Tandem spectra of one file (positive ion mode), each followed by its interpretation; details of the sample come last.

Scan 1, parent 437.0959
282.0289 55
264.0178 46
246.0086 38
232.0482 12
231.0458 135
230.0426 999 C10H9NNaO4+
208.0598 34
190.0503 21
163.0583 21
162.0553 158 C9H8NO2+
Annotation?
Ion formula probably C20H18N2NaO8+. Confidence 0.87. RT = 2.3 min

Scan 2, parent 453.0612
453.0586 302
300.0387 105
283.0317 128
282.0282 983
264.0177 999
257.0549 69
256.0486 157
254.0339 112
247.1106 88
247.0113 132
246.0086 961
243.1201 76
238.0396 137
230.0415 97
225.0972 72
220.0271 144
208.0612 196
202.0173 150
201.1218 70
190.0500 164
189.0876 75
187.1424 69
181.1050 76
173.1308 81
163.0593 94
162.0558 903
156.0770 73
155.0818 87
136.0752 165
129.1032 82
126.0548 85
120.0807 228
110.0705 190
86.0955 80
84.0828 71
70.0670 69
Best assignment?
Small ions: 156.0770 C6H10N3O2+, 129.1032 C6H13N2O+, 120.0807 C8H10N+. No formula scored well. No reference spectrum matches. RT = 2.4 min

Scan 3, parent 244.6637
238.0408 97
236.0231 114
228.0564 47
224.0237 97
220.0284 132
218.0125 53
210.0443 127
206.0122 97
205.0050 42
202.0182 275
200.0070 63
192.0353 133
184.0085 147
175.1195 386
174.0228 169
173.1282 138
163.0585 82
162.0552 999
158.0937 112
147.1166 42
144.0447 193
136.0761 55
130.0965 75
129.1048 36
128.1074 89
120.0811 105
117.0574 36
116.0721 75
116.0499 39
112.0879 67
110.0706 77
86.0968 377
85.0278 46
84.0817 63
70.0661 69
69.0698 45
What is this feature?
No formula scored well. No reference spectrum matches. RT = 2.4 min

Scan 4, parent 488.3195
488.3198 999 C21H42N7O6+ (precursor)
486.3364 93
283.1505 206
283.1211 77
281.1337 120
279.1219 81
272.1741 84
271.1755 218 C10H21N7O2+•
243.1343 77 C11H19N2O4+
230.0444 65
229.1557 77 C11H21N2O3+
215.1397 129 C10H19N2O3+
208.0608 109 C10H10NO4+
203.1034 78 C8H15N2O4+
201.1236 261 C9H17N2O3+
200.1388 74
187.1083 132 C8H15N2O3+
185.0942 71
183.1114 67 C7H13N5O+•
176.1213 74
175.1191 341 C6H15N4O2+
174.1333 67
173.1281 446
173.0923 68 C7H13N2O3+
167.0827 66 C8H11N2O2+
162.0558 227 C9H8NO2+
159.0767 63 C6H11N2O3+
158.0935 104 C6H12N3O2+
156.1119 80
147.1132 87 C6H15N2O2+
136.0745 87 C6H8N4+•
129.0660 77 C5H9N2O2+
115.0876 64 C5H11N2O+
86.0972 207 C5H12N+
74.0609 74 C3H8NO+
70.0656 75 C4H8N+
What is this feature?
Ion formula probably C21H42N7O6+. Confidence 0.55. RT = 2.4 min

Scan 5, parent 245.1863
238.0421 65
208.0278 28
202.0157 31
199.0845 35
184.0074 66
175.1195 115
174.0195 33
172.0815 28
172.0092 40
170.0601 32
163.0566 45
162.0554 189
156.1126 41
149.0952 30
147.1174 36
147.0444 31
144.0984 29
144.0461 38
136.0758 54
130.0970 55
130.0630 28
129.1030 86 C6H13N2O+ loss of C6H12O2
120.0816 186 C8H10N+ loss of C4H15NO3
116.0706 52 C5H10NO2+ loss of C7H15NO
116.0496 54 C8H6N+ loss of C4H19NO3
112.0883 28
110.0715 91
109.0655 63 C7H9O+ loss of C5H16N2O2
93.0713 36
87.1007 37
86.0965 999 C5H12N+ loss of C7H13NO3
85.0283 114 C4H5O2+ loss of C8H20N2O
84.0810 131 C5H10N+ loss of C7H15NO3
72.0811 62 C4H10N+ loss of C8H15NO3
70.0651 104 C4H8N+ loss of C8H17NO3
69.0704 91 C5H9+ loss of C7H16N2O3
Best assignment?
Likely formula C12H24N2O3 ([M+H]+, ion C12H25N2O3+). Class: Carboxylic acids and derivatives. Confidence 0.84. RT = 2.5 min

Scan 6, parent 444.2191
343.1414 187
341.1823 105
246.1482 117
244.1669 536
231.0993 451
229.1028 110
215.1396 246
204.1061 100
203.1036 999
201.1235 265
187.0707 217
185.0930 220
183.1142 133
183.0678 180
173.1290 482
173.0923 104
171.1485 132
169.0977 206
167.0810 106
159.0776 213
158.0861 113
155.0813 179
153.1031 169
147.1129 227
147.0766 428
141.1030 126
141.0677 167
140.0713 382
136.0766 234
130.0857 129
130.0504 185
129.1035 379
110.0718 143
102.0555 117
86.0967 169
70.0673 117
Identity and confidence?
Small ions: 173.0923 C7H13N2O3+, 153.1031 C8H13N2O+, 147.1129 C6H15N2O2+, 147.0766 C5H11N2O3+, 141.1030 C7H13N2O+, 140.0713 C7H10NO2+, 136.0766 C8H10NO+, 130.0504 C5H8NO3+, 129.1035 C6H13N2O+, 102.0555 C4H8NO2+, 86.0967 C5H12N+. Tentative formulas, best first: C16H34N3O11+ (score 0.16, explains 92%). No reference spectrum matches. RT = 2.5 min

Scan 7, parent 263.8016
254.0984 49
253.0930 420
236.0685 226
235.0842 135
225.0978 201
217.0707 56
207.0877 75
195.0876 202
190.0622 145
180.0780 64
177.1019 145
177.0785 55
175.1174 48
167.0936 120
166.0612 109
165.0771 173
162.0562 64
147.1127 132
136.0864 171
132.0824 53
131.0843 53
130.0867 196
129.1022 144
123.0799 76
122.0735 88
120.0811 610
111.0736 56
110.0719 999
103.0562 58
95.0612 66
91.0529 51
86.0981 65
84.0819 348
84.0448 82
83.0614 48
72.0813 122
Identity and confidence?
No formula scored well. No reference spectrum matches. RT = 2.5 min

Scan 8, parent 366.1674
277.1213 72
269.1606 45
249.1542 46
249.1215 77
231.1123 80 C13H15N2O2+ loss of C4H9NO4
229.1264 55
219.1490 75 C13H19N2O+ loss of C4H5NO5
209.0971 52 C15H13O+ loss of C2H11N3O5
201.0887 62 C8H13N2O4+ loss of C9H11NO2
185.0925 49 C8H13N2O3+ loss of C9H11NO3
175.1186 119
174.0960 60
173.0923 342 C7H13N2O3+ loss of C10H11NO3
166.0853 346
157.0961 62
156.0776 85 C6H10N3O2+
155.0814 159 C7H11N2O2+
147.1133 148 C6H15N2O2+
141.1033 49 C7H13N2O+
136.0757 257 C8H10NO+
130.0869 263 C6H12NO2+
130.0497 61 C5H8NO3+
129.1040 134
127.0861 58 C6H11N2O+
121.0830 64
120.0818 999 C8H10N+
116.0713 64 C5H10NO2+
112.0766 62 C6H10NO+
110.0719 170 C5H8N3+
103.0565 72
102.0551 283 C4H8NO2+
86.0985 72
84.0818 107 C5H10N+
84.0459 98
72.0823 75
70.0658 71 C4H8N+
Best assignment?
[M+H]+ of C17H23N3O6; a weak lead is Ala-Phe-Glu, CC(N)C(=O)NC(Cc1ccccc1)C(=O)NC(CCC(=O)O)C(=O)O or something close to it. Confidence 0.52. RT = 2.5 min

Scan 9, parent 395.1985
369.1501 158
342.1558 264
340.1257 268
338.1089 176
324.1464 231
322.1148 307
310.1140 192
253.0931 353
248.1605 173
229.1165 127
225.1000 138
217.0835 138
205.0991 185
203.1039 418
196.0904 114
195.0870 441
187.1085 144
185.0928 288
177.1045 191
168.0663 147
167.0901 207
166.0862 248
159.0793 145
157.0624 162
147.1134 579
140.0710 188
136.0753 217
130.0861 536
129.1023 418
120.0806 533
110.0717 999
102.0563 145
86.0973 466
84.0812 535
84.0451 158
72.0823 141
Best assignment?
Small ions: 168.0663 C8H10NO3+, 147.1134 C6H15N2O2+, 120.0806 C8H10N+, 86.0973 C5H12N+, 84.0812 C5H10N+, 84.0451 C4H6NO+. No formula scored well. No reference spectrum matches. RT = 2.6 min

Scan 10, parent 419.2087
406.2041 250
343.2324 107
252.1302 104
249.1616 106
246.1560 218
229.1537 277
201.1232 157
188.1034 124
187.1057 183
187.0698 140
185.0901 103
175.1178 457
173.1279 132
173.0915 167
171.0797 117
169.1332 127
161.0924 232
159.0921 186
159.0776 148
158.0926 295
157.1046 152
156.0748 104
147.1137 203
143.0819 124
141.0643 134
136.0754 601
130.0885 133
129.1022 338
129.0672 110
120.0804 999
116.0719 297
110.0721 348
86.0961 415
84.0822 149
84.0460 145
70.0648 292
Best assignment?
Small ions: 161.0924 C6H13N2O3+, 159.0921 C10H11N2+, 158.0926 C6H12N3O2+, 143.0819 C6H11N2O2+, 120.0804 C8H10N+, 116.0719 C5H10NO2+, 86.0961 C5H12N+, 70.0648 C4H8N+. No formula scored well. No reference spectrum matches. RT = 2.6 min

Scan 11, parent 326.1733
326.1719 182 C15H24N3O5+ (precursor)
281.1671 125
280.1655 999 C14H22N3O3+ loss of CH2O2
267.1112 99
262.1559 123 C14H20N3O2+ loss of CH2O2 + H2O
249.1017 88
239.1178 70
221.1300 118 C12H17N2O2+ loss of C3H7NO3
214.1293 76
209.1012 260
197.1059 194 C10H15NO3+•
192.0747 129
187.1085 213 C8H15N2O3+ loss of C7H9NO2
181.1066 102
175.1178 115
166.0619 73 C7H8N3O2+ loss of C8H16O3
158.0964 86 C11H12N+ loss of C4H12N2O5
157.1017 78 C12H13+ loss of C3H11N3O5
156.0796 81
147.1121 92
136.0757 349 C8H10NO+ loss of C7H14N2O4
130.0862 117 C6H12NO2+ loss of C9H12N2O3
130.0648 76 C9H8N+ loss of C6H16N2O5
129.1030 207 C6H13N2O+ loss of C9H11NO4
121.0843 93
120.0805 710 C8H10N+
119.0492 73 C8H7O+
118.0666 72
116.0719 88 C5H10NO2+
115.0869 79 C5H11N2O+
110.0711 511 C5H8N3+
102.0542 91
91.0550 133 C7H7+
86.0975 124 C5H12N+
84.0825 105
70.0663 182 C4H8N+
Identity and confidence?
Ion formula probably C15H24N3O5+. A better scan would help confirm this. Confidence 0.55. RT = 2.6 min

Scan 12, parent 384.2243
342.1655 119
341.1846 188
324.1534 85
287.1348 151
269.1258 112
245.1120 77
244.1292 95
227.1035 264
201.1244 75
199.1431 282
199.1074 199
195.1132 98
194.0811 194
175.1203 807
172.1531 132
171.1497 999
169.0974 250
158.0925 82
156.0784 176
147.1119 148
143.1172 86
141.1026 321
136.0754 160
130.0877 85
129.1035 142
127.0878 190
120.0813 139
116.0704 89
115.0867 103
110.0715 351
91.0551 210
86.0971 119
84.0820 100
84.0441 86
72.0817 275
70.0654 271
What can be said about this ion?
Small ions: 158.0925 C6H12N3O2+, 129.1035 C6H13N2O+, 127.0878 C6H11N2O+, 120.0813 C8H10N+, 116.0704 C5H10NO2+, 115.0867 C5H11N2O+, 110.0715 C5H8N3+, 91.0551 C7H7+, 86.0971 C5H12N+, 84.0441 C4H6NO+, 72.0817 C4H10N+, 70.0654 C4H8N+. Tentative formulas, best first: C17H30N5O5+ (score 0.09, explains 100%). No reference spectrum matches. RT = 2.6 min

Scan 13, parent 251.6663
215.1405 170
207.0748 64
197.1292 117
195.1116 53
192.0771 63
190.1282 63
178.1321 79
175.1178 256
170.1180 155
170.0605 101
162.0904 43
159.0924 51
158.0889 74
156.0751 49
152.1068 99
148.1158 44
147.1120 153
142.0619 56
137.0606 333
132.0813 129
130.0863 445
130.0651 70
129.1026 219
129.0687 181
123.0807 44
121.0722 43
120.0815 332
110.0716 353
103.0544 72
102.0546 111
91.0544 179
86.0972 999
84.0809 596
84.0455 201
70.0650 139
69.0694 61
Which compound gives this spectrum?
No formula scored well. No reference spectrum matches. RT = 2.6 min

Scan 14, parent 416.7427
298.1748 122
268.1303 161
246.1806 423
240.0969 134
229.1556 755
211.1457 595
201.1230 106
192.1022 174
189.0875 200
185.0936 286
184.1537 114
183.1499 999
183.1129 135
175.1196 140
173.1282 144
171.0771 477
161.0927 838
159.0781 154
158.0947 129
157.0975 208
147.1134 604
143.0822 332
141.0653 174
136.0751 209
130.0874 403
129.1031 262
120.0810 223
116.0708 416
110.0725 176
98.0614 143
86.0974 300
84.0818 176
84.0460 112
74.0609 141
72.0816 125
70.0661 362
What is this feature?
Small ions: 161.0927 C6H13N2O3+, 147.1134 C6H15N2O2+, 130.0874 C6H12NO2+, 129.1031 C6H13N2O+, 120.0810 C8H10N+, 116.0708 C5H10NO2+, 86.0974 C5H12N+, 84.0818 C5H10N+, 74.0609 C3H8NO+, 72.0816 C4H10N+, 70.0661 C4H8N+. No formula scored well. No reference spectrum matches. RT = 2.6 min

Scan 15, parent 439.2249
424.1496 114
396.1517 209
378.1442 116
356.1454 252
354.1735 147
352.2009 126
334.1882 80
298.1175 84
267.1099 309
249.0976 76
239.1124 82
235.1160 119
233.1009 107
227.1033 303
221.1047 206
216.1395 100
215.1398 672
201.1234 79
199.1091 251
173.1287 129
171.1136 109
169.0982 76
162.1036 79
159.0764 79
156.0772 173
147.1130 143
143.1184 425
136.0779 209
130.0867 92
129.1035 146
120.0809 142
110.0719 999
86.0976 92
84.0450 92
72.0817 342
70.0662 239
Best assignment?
Small ions: 159.0764 C6H11N2O3+, 147.1130 C6H15N2O2+, 129.1035 C6H13N2O+, 120.0809 C8H10N+, 86.0976 C5H12N+, 84.0450 C4H6NO+, 72.0817 C4H10N+, 70.0662 C4H8N+. No formula scored well. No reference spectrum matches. RT = 2.7 min

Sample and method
Organism or sample type: Mus musculus
Mass spectrometer: maXis
Preparation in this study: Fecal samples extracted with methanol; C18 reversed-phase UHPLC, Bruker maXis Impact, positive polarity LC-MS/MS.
Run details: extract: methanol; method: C18 RP-UHPLC, positive mode, maXis Impact; material: feces
Dataset: SEED Mouse Fecal
MassIVE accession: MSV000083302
